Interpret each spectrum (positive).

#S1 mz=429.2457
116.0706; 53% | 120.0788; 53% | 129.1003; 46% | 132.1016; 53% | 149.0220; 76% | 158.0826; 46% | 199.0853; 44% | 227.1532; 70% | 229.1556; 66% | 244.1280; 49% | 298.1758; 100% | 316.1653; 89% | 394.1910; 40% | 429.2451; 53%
C23H33N4O4+; most likely C23H32N4O4 as [M+H]+. No structure assigned. This scan alone may not settle the call. tR 6.6 min.
Peaks:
  116.0706: C5H10NO2+
  132.1016: C6H14NO2+
  149.0220: C8H5O3+
  199.0853: C12H11N2O+
  227.1532: C15H19N2+
  429.2451: C23H33N4O4+ precursor

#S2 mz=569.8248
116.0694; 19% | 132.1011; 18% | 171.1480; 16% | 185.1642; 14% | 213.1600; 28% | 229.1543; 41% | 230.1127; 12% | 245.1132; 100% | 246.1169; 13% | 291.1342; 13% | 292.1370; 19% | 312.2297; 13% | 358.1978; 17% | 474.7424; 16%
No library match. No formula scored well. Low-mass fragments fit 116.0694 C5H10NO2+. tR 6.4 min.

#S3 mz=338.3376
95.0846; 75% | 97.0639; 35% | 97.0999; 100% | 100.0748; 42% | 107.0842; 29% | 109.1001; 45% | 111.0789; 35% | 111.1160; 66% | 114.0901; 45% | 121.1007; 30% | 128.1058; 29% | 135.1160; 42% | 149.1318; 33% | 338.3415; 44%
A weak lead: FA 22:1 amide, C22H43NO, [M+H]+. tR 14.5 min.
Peaks:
  95.0846: C7H11+
  97.0639: C6H9O+
  97.0999: C7H13+
  100.0748: C5H10NO+
  107.0842: C8H11+
  109.1001: C8H13+
  111.0789: C7H11O+
  111.1160: C8H15+
  114.0901: C6H12NO+
  121.1007: C9H13+
  128.1058: C7H14NO+
  135.1160: C10H15+
  149.1318: C11H17+ (C11H27NO lost)
  338.3415: C22H44NO+ precursor

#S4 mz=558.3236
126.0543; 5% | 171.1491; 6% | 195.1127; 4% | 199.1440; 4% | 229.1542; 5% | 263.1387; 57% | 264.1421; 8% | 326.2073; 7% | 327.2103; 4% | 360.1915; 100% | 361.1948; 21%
Tentatively CC(C)C(N)C(=O)NC(C(=O)N1CCCC1C(=O)N1CCCC1C(=O)NC(Cc1ccccc1)C(=O)O)C(C)C or a related isomer (C29H43N5O6, [M+H]+). tR 5.2 min.
Chance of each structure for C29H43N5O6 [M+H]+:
  0.70 CC(C)C(N)C(=O)NC(C(=O)N1CCCC1C(=O)N1CCCC1C(=O)NC(Cc1ccccc1)C(=O)O)C(C)C
  0.30 none of these
Peaks:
  126.0543: C6H8NO2+
  171.1491: C9H19N2O+
  199.1440: C10H19N2O2+
  360.1915: C19H26N3O4+ (C10H18N2O2 lost)

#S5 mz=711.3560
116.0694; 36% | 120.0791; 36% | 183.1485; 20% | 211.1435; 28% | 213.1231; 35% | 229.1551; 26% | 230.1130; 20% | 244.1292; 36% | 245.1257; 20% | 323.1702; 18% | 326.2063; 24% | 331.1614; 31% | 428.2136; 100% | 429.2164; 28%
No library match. No formula scored well. Low-mass fragments fit 116.0694 C5H10NO2+. tR 6.3 min.

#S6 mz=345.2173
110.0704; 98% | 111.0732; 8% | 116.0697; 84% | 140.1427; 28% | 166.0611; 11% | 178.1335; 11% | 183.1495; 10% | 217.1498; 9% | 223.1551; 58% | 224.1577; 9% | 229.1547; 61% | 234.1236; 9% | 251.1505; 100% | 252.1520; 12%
Probably not a sample metabolite as such: magnesium adduct ion, MgC13H34N2O5Na+. tR 5.7 min.

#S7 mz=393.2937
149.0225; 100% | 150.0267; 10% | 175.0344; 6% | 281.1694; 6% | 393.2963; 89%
C22H42NaO4+; most likely C22H42O4 as [M+Na]+. No structure assigned. tR 14.4 min.

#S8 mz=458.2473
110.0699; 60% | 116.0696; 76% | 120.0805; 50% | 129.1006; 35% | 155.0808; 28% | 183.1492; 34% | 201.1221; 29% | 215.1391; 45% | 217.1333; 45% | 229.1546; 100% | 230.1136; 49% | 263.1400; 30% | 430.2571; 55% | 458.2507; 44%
Ion formula probably C22H32N7O4+. This scan alone may not settle the call. tR 5.1 min.
Peaks:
  110.0699: C5H8N3+
  116.0696: C5H10NO2+
  155.0808: C7H11N2O2+
  201.1221: C9H17N2O3+
  217.1333: C13H17N2O+
  430.2571: C21H32N7O3+ (CO lost)
  458.2507: C22H32N7O4+ precursor

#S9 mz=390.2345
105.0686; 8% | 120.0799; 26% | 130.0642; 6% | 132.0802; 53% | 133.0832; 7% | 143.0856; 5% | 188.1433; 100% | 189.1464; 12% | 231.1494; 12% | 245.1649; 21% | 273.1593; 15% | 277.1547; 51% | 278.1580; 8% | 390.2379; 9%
Ion formula probably C21H32N3O4+. tR 6.9 min.
Peaks:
  105.0686: C8H9+
  130.0642: C9H8N+
  132.0802: C9H10N+
  143.0856: C11H11+
  188.1433: C13H18N+
  231.1494: C14H19N2O+ (C7H13NO3 lost)
  245.1649: C15H21N2O+ (C6H11NO3 lost)
  273.1593: C16H21N2O2+ (C5H11NO2 lost)
  390.2379: C21H32N3O4+ precursor

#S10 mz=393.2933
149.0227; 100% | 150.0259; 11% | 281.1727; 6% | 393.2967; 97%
C22H42NaO4+; most likely C22H42O4 as [M+Na]+. No structure assigned. tR 14.4 min.

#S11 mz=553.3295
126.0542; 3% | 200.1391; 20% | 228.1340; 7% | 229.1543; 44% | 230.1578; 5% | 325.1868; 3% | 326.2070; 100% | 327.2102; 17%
Tentatively CCC(C)C(NC(=O)C(N)CC(N)=O)C(=O)N1CCCC1C(=O)N1CCCC1C(=O)NC(CC(C)C)C(=O)O or a related isomer (C26H44N6O7, [M+H]+). Likely class: Polypeptides. tR 5.0 min.
Chance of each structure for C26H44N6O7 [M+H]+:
  0.30 CCC(C)C(NC(=O)C(N)CC(N)=O)C(=O)N1CCCC1C(=O)N1CCCC1C(=O)NC(CC(C)C)C(=O)O
  0.10 CCC(C)C(NC(=O)C1CCCN1C(=O)C1CCCN1C(=O)C(NC(=O)C(N)CC(N)=O)C(C)CC)C(=O)O (in silico)
  0.60 none of these
Peaks:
  200.1391: C9H18N3O2+
  228.1340: C10H18N3O3+

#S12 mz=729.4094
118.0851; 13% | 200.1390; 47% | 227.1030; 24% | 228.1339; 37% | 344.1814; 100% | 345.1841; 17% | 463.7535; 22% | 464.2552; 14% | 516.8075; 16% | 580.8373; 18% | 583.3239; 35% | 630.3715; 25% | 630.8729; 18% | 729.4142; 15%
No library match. No formula scored well. Low-mass fragments fit 118.0851 C5H12NO2+. tR 6.9 min.

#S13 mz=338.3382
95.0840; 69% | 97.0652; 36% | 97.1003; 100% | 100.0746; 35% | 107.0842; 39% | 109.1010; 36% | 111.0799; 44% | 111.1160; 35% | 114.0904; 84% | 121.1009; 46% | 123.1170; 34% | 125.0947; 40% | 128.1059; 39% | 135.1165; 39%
A weak lead: FA 22:1 amide, C22H43NO, [M+H]+. tR 14.5 min.
Peaks:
  95.0840: C7H11+
  97.0652: C6H9O+
  97.1003: C7H13+
  100.0746: C5H10NO+
  107.0842: C8H11+
  109.1010: C8H13+
  111.0799: C7H11O+
  111.1160: C8H15+
  114.0904: C6H12NO+
  121.1009: C9H13+
  123.1170: C9H15+
  125.0947: C8H13O+
  128.1059: C7H14NO+
  135.1165: C10H15+

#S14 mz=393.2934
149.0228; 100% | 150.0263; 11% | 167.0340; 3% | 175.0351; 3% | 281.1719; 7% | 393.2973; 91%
C22H42NaO4+; most likely C22H42O4 as [M+Na]+. No structure assigned. tR 14.4 min.

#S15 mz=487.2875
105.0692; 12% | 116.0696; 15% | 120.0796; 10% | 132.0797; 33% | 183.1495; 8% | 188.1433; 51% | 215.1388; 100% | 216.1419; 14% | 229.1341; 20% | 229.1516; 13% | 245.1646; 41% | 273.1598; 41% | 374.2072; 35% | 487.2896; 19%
C26H39N4O5+; most likely C26H38N4O5 as [M+H]+. No structure assigned. tR 6.5 min.
Peaks:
  105.0692: C8H9+
  116.0696: C5H10NO2+
  132.0797: C9H10N+
  188.1433: C13H18N+
  229.1341: C14H17N2O+
  245.1646: C15H21N2O+
  273.1598: C16H21N2O2+
  487.2896: C26H39N4O5+ precursor

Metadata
Sample origin: Photorhabdus or Xenorhabdus
MS platform: impact
Preparation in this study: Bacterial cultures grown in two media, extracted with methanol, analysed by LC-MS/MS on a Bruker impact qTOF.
Material: bacterial culture extract
Extract: methanol
Method: Bruker impact qTOF LC-MS/MS
Study: PhotoXeno Thai screen
Tags: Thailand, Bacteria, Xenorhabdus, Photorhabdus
